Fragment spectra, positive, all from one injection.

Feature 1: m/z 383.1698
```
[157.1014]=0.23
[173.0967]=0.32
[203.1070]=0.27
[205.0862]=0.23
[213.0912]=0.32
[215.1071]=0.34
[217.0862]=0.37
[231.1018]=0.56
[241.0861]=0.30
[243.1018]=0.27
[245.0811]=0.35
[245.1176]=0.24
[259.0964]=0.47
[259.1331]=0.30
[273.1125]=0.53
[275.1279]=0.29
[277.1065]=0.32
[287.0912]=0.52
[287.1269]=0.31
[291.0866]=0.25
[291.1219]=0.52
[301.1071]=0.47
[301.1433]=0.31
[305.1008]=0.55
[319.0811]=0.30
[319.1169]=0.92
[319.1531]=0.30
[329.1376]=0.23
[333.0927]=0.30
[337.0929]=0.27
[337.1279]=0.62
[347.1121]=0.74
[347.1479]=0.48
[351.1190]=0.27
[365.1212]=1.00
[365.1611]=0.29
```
C19H27O8+; most likely C19H26O8 as [M+H]+. No structure assigned. Retention time: 11.4 min.

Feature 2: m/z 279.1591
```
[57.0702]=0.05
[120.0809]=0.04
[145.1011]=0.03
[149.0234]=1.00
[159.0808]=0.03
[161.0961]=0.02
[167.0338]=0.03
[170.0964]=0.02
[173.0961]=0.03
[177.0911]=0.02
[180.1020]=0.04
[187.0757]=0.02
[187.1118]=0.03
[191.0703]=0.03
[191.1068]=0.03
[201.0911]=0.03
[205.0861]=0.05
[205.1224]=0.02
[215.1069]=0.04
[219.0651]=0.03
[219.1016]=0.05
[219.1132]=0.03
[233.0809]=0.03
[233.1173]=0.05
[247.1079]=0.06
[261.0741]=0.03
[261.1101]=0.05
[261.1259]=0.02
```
Tentatively Dibutyl phthalate, CCCCOC(=O)c1ccccc1C(=O)OCCCC or a related isomer (C16H22O4, [M+H]+). Likely class: Benzene and substituted derivatives. Estimated probability 0.61. Retention time: 11.5 min.
Peak assignments: 233.1173 C14H17O3+ (C2H6O lost); 219.1016 C13H15O3+ (C3H8O lost); 205.0861 C12H13O3+ (C4H10O lost); 149.0234 C8H5O3+; 57.0702 C4H9+
Possible structures for C16H22O4 [M+H]+ (probability): Dibutyl phthalate, CCCCOC(=O)c1ccccc1C(=O)OCCCC 0.61; Diisobutyl phthalate, CC(C)COC(=O)c1ccccc1C(=O)OCC(C)C 0.11; Dibutyl terephthalate, CCCCOC(=O)c1ccc(C(=O)OCCCC)cc1 0.06; di-sec-butyl phthalate, CCC(C)OC(=O)c1ccccc1C(=O)OC(C)CC 0.04; none of these 0.18

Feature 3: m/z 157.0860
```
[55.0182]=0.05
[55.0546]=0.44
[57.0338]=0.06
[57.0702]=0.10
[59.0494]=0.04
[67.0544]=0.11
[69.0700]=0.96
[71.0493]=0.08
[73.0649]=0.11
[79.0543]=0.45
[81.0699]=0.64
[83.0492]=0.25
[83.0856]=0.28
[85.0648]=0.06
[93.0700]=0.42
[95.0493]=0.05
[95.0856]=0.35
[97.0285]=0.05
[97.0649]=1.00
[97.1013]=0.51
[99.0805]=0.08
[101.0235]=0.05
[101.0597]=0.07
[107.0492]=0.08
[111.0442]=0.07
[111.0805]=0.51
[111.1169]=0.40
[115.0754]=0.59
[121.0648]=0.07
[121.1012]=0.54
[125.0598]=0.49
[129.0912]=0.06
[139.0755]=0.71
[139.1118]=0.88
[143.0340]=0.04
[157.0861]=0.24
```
C8H13O3+; most likely C8H12O3 as [M+H]+. No structure assigned. Estimated probability 0.75. Retention time: 11.5 min.
Peak assignments: 157.0861 precursor; 139.0755 C8H11O2+ (H2O lost); 129.0912 C7H13O2+ (CO lost); 125.0598 C7H9O2+ (CH4O lost); 121.0648 C8H9O+ (2 H2O lost); 115.0754 C6H11O2+ (C2H2O lost); 111.0805 C7H11O+ (CH2O2 lost); 111.0442 C6H7O2+ (C2H6O lost); 107.0492 C7H7O+ (CH6O2 lost); 101.0597 C5H9O2+ (C3H4O lost); 101.0235 C4H5O3+ (C4H8 lost); 99.0805 C6H11O+ (C2H2O2 lost); 97.0649 C6H9O+ (C2H4O2 lost); 97.0285 C5H5O2+ (C3H8O lost); 95.0856 C7H11+ (CH2O3 lost); 95.0493 C6H7O+ (C2H6O2 lost); 93.0700 C7H9+ (CH2O2 + H2O lost); 85.0648 C5H9O+ (C3H4O2 lost); 83.0856 C6H11+ (C2H2O3 lost); 83.0492 C5H7O+ (C3H6O2 lost); 81.0699 C6H9+ (C2H4O3 lost); 79.0543 C6H7+ (C2H6O3 lost); 73.0649 C4H9O+ (C4H4O2 lost); 71.0493 C4H7O+ (C4H6O2 lost); 69.0700 C5H9+ (C3H4O3 lost); 67.0544 C5H7+ (C3H6O3 lost); 59.0494 C3H7O+ (C5H6O2 lost); 57.0702 C4H9+; 57.0338 C3H5O+; 55.0546 C4H7+; 55.0182 C3H3O+

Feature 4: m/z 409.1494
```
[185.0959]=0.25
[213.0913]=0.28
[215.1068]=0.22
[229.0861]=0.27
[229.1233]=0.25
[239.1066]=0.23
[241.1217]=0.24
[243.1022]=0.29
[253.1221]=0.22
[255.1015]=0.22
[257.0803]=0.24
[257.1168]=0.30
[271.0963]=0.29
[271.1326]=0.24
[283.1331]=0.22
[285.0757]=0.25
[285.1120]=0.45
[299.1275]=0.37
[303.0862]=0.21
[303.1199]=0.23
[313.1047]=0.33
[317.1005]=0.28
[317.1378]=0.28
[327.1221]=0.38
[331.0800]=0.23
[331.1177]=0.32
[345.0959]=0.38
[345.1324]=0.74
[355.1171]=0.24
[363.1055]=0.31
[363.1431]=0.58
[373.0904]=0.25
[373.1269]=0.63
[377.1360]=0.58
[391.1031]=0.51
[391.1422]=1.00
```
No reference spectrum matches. No confident formula. Mass differences fit CH2O2 to 363.1431, 3 H2O to 355.1171, CH2O2 + H2O to 345.1324, C6H12O6 to 229.0861. Retention time: 11.5 min.

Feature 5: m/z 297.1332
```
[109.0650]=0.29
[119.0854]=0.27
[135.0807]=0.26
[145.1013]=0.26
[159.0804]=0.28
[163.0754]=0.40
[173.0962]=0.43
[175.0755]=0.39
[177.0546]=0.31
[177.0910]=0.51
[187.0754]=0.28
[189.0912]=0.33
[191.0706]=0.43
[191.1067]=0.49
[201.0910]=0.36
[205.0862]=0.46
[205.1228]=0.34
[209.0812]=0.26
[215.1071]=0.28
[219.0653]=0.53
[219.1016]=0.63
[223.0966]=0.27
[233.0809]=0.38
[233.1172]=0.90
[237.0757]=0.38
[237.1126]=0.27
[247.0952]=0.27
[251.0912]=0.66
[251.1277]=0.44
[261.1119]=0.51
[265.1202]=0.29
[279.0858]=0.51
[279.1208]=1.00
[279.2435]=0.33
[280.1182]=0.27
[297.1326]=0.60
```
C15H21O6+; most likely C15H20O6 as [M+H]+. No structure assigned. Estimated probability 0.91. Retention time: 11.5 min.
Peak assignments: 297.1326 precursor; 261.1119 C15H17O4+ (2 H2O lost); 251.1277 C14H19O4+ (CH2O2 lost); 251.0912 C13H15O5+ (C2H6O lost); 237.1126 C13H17O4+ (C2H4O2 lost); 237.0757 C12H13O5+ (C3H8O lost); 233.1172 C14H17O3+ (CH2O2 + H2O lost); 233.0809 C13H13O4+ (C2H8O2 lost); 223.0966 C12H15O4+ (C3H6O2 lost); 219.1016 C13H15O3+ (C2H6O3 lost); 219.0653 C12H11O4+ (C3H10O2 lost); 215.1071 C14H15O2+ (CH6O4 lost); 209.0812 C11H13O4+ (C4H8O2 lost); 205.1228 C13H17O2+ (C2H4O4 lost); 205.0862 C12H13O3+ (C3H8O3 lost); 201.0910 C13H13O2+ (C2H8O4 lost); 191.1067 C12H15O2+; 191.0706 C11H11O3+; 189.0912 C12H13O2+; 187.0754 C12H11O2+; 177.0910 C11H13O2+; 177.0546 C10H9O3+; 175.0755 C11H11O2+; 173.0962 C12H13O+; 163.0754 C10H11O2+; 159.0804 C11H11O+; 145.1013 C11H13+; 135.0807 C9H11O+; 119.0854 C9H11+; 109.0650 C7H9O+

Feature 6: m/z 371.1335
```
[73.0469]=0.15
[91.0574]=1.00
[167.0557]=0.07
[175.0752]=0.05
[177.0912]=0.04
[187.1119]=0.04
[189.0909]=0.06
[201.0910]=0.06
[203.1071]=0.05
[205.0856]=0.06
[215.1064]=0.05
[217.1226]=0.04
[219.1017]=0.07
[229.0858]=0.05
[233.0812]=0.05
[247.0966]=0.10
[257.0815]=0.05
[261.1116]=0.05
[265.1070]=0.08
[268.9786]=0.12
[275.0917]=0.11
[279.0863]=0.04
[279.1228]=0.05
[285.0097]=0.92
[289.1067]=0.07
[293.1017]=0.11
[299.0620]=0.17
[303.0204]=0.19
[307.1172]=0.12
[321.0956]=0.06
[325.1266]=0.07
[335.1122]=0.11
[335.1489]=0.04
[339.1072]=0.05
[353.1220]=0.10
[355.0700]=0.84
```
Reads as siloxane background ion. Estimated probability 0.95. Retention time: 11.5 min.

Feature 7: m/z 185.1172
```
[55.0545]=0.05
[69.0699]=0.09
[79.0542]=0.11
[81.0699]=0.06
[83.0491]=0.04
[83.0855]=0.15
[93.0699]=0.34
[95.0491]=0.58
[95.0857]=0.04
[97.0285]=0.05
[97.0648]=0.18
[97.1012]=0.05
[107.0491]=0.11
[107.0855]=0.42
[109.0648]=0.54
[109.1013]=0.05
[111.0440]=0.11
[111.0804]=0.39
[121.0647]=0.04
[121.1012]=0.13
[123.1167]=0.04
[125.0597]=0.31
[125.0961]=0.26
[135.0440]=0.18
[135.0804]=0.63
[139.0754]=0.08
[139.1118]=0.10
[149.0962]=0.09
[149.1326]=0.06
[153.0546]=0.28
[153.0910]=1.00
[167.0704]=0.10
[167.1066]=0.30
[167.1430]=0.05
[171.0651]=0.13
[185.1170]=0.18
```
A weak lead: FA 9:2;O methyl ester, C10H16O3, [M+H]+. Estimated probability 0.53. Retention time: 11.5 min.
Peak assignments: 185.1170 precursor; 167.1066 C10H15O2+ (H2O lost); 153.0910 C9H13O2+ (CH4O lost); 149.0962 C10H13O+ (2 H2O lost); 139.1118 C9H15O+ (CH2O2 lost); 139.0754 C8H11O2+ (C2H6O lost); 135.0804 C9H11O+ (CH6O2 lost); 125.0961 C8H13O+ (C2H4O2 lost); 125.0597 C7H9O2+ (C3H8O lost); 121.1012 C9H13+ (CH2O2 + H2O lost); 111.0804 C7H11O+ (C3H6O2 lost); 111.0440 C6H7O2+ (C4H10O lost); 109.1013 C8H13+ (C2H4O3 lost); 109.0648 C7H9O+ (C3H8O2 lost); 107.0855 C8H11+ (C2H6O3 lost); 107.0491 C7H7O+ (C3H10O2 lost); 97.1012 C7H13+ (C3H4O3 lost); 97.0648 C6H9O+ (C4H8O2 lost); 97.0285 C5H5O2+ (C5H12O lost); 95.0857 C7H11+ (C3H6O3 lost); 95.0491 C6H7O+ (C4H10O2 lost); 93.0699 C7H9+ (C3H8O3 lost); 83.0855 C6H11+; 83.0491 C5H7O+; 81.0699 C6H9+; 79.0542 C6H7+; 69.0699 C5H9+; 55.0545 C4H7+

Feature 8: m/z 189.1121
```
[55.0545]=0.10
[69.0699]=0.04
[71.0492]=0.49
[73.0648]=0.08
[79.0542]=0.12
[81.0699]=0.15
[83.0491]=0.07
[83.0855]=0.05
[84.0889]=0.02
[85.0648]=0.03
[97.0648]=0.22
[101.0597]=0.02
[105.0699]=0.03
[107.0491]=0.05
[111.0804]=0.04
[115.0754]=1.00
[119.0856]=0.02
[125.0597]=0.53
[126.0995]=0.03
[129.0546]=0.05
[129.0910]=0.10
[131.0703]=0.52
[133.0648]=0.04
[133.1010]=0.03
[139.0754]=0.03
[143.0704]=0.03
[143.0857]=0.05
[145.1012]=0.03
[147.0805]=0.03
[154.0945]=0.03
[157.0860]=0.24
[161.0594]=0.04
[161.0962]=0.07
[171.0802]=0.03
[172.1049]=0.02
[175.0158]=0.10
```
C9H17O4+; most likely C9H16O4 as [M+H]+. No structure assigned. Estimated probability 0.85. Retention time: 11.5 min.
Peak assignments: 157.0860 C8H13O3+ (CH4O lost); 131.0703 C6H11O3+ (C3H6O lost); 129.0910 C7H13O2+ (C2H4O2 lost); 129.0546 C6H9O3+ (C3H8O lost); 125.0597 C7H9O2+ (C2H8O2 lost); 115.0754 C6H11O2+ (C3H6O2 lost); 107.0491 C7H7O+ (C2H10O3 lost); 97.0648 C6H9O+ (C3H8O3 lost); 83.0855 C6H11+; 83.0491 C5H7O+; 81.0699 C6H9+; 79.0542 C6H7+; 73.0648 C4H9O+; 71.0492 C4H7O+; 55.0545 C4H7+

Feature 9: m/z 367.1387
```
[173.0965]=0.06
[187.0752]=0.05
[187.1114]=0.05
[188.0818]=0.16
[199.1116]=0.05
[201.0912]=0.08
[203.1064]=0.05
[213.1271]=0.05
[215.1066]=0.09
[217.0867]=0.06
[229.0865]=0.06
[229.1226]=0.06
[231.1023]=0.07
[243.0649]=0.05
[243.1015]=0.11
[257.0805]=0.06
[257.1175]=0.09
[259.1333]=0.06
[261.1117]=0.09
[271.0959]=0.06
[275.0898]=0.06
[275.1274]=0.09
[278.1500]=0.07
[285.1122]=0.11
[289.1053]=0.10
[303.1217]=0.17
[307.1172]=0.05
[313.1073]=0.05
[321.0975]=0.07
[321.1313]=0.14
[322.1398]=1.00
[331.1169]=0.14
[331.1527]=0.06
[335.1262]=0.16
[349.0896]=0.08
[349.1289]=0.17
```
C18H23O8+; most likely C18H22O8 as [M+H]+. No structure assigned. Retention time: 11.5 min.

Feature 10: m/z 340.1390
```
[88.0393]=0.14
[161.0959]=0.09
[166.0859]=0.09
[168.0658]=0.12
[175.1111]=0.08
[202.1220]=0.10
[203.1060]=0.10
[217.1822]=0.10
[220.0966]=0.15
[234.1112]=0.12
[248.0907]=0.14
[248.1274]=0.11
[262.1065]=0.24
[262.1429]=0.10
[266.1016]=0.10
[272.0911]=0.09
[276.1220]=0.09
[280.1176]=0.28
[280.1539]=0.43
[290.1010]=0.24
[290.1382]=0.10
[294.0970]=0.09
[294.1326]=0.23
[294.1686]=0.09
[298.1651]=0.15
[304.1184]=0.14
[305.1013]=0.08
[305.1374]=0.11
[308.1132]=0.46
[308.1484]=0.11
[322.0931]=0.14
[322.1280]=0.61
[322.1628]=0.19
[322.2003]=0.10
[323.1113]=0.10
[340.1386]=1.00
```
C16H22NO7+; most likely C16H21NO7 as [M+H]+. No structure assigned. Estimated probability 0.70. Retention time: 11.6 min.
Peak assignments: 340.1386 precursor; 322.1280 C16H20NO6+ (H2O lost); 308.1132 C15H18NO6+ (CH4O lost); 305.1013 C16H17O6+ (H2O + NH3 lost); 304.1184 C16H18NO5+ (2 H2O lost); 294.0970 C14H16NO6+ (C2H6O lost); 280.1176 C14H18NO5+ (C2H4O2 lost); 272.0911 C15H14NO4+ (CH8O3 lost); 266.1016 C13H16NO5+ (C3H6O2 lost); 262.1429 C15H20NO3+ (CH2O4 lost); 248.1274 C14H18NO3+ (C2H4O4 lost); 220.0966 C12H14NO3+; 203.1060 C13H15O2+; 202.1220 C13H16NO+; 175.1111 C12H15O+; 168.0658 C8H10NO3+; 166.0859 C9H12NO2+; 161.0959 C11H13O+; 88.0393 C3H6NO2+

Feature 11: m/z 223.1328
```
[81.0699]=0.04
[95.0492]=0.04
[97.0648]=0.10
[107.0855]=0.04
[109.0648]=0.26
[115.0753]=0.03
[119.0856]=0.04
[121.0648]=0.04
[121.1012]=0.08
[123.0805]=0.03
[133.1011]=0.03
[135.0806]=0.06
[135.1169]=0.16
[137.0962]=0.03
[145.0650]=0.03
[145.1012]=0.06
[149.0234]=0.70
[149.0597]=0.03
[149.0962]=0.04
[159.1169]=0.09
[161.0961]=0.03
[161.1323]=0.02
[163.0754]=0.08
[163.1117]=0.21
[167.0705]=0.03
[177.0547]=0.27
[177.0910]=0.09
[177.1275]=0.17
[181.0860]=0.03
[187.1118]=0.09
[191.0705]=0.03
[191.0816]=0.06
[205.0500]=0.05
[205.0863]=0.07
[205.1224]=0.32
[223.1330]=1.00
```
C13H19O3+; most likely C13H18O3 as [M+H]+. No structure assigned. Estimated probability 0.78. Retention time: 11.6 min.
Peak assignments: 223.1330 precursor; 205.1224 C13H17O2+ (H2O lost); 187.1118 C13H15O+ (2 H2O lost); 181.0860 C10H13O3+ (C3H6 lost); 177.1275 C12H17O+ (CH2O2 lost); 177.0910 C11H13O2+ (C2H6O lost); 163.1117 C11H15O+ (C2H4O2 lost); 163.0754 C10H11O2+ (C3H8O lost); 159.1169 C12H15+ (CH2O2 + H2O lost); 149.0962 C10H13O+ (C3H6O2 lost); 149.0597 C9H9O2+ (C4H10O lost); 145.1012 C11H13+ (C2H6O3 lost); 135.1169 C10H15+ (C3H4O3 lost); 135.0806 C9H11O+ (C4H8O2 lost); 133.1011 C10H13+ (C3H6O3 lost); 123.0805 C8H11O+; 121.1012 C9H13+; 121.0648 C8H9O+; 119.0856 C9H11+; 115.0753 C6H11O2+; 109.0648 C7H9O+; 107.0855 C8H11+; 97.0648 C6H9O+; 95.0492 C6H7O+; 81.0699 C6H9+

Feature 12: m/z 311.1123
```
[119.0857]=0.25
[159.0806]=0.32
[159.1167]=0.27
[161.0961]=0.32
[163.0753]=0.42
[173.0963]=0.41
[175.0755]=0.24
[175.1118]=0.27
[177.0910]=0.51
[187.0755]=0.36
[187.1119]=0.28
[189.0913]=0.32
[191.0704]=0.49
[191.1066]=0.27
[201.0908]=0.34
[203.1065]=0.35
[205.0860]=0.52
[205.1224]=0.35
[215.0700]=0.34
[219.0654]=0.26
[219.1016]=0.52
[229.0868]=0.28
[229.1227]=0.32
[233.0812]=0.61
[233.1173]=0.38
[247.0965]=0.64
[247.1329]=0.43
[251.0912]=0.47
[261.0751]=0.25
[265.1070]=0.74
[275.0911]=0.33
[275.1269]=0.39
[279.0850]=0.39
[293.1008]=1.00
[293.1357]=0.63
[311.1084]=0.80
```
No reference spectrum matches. No confident formula. Mass differences fit H2O to 293.1008, CH2O2 to 265.1070, C2H4O2 to 251.0912, CH2O2 + H2O to 247.0965. Small ions: 119.0857 C9H11+. Retention time: 11.6 min.

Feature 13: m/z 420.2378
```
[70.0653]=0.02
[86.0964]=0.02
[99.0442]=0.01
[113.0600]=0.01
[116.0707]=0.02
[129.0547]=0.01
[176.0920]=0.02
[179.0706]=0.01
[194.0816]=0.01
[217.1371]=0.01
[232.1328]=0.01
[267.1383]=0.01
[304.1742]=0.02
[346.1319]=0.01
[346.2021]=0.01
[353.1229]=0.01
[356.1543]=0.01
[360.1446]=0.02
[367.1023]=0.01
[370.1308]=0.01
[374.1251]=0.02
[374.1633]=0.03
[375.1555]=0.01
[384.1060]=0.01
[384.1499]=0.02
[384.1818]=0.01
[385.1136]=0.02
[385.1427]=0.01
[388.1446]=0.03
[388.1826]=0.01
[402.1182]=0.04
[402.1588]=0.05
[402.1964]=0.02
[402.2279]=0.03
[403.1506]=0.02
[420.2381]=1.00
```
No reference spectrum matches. No confident formula. Mass differences fit H2O to 402.2279. Small ions: 129.0547 C6H9O3+, 116.0707 C5H10NO2+, 113.0600 C6H9O2+, 99.0442 C5H7O2+, 86.0964 C5H12N+, 70.0653 C4H8N+. Retention time: 11.6 min.

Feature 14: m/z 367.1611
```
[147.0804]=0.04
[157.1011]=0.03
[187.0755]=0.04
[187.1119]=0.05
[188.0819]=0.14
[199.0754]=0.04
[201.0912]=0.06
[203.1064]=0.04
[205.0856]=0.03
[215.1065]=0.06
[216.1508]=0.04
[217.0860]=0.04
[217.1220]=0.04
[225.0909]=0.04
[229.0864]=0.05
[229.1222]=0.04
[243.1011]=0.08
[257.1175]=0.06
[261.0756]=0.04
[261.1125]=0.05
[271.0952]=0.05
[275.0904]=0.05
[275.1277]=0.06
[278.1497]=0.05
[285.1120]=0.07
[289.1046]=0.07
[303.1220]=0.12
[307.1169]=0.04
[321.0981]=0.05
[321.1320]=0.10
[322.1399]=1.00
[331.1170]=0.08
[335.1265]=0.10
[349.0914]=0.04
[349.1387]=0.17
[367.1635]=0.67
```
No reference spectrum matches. Formula candidates: C16H23N4O6+, score 0.14. Mass differences fit CH3NO to 322.1399. Retention time: 11.6 min.

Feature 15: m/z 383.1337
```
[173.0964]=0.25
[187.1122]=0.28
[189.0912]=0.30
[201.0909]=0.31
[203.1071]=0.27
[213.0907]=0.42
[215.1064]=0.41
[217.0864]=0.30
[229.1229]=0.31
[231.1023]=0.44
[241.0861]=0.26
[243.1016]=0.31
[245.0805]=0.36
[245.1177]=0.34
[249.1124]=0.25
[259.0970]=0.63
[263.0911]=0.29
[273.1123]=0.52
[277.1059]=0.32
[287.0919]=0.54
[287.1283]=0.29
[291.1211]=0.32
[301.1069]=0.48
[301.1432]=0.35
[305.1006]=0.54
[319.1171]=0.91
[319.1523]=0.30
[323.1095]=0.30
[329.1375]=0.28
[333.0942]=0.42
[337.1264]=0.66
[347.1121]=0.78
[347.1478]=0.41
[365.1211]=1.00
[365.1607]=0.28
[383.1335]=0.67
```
C18H23O9+; most likely C18H22O9 as [M+H]+. No structure assigned. Estimated probability 0.89. Retention time: 11.6 min.
Peak assignments: 383.1335 precursor; 347.1121 C18H19O7+ (2 H2O lost); 319.1171 C17H19O6+ (CH2O2 + H2O lost); 301.1069 C17H17O5+ (CH6O4 lost); 287.1283 C17H19O4+ (CH4O5 lost); 287.0919 C16H15O5+ (C2H8O4 lost); 273.1123 C16H17O4+; 263.0911 C14H15O5+; 259.0970 C15H15O4+; 249.1124 C14H17O4+; 245.1177 C15H17O3+; 245.0805 C14H13O4+; 243.1016 C15H15O3+; 241.0861 C15H13O3+; 231.1023 C14H15O3+; 229.1229 C15H17O2+; 217.0864 C13H13O3+; 215.1064 C14H15O2+; 213.0907 C14H13O2+; 203.1071 C13H15O2+; 201.0909 C13H13O2+; 189.0912 C12H13O2+; 187.1122 C13H15O+; 173.0964 C12H13O+

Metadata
Listed for the study as a whole: Synechococcus, environmental samples
MS platform: Q Exactive HF
Preparation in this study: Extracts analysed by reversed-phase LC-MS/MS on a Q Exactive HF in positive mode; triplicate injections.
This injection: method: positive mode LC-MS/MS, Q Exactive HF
Data set: DOM Interlab-LCMS 2021 - Lab24
Keywords: InterLab Study, DOM
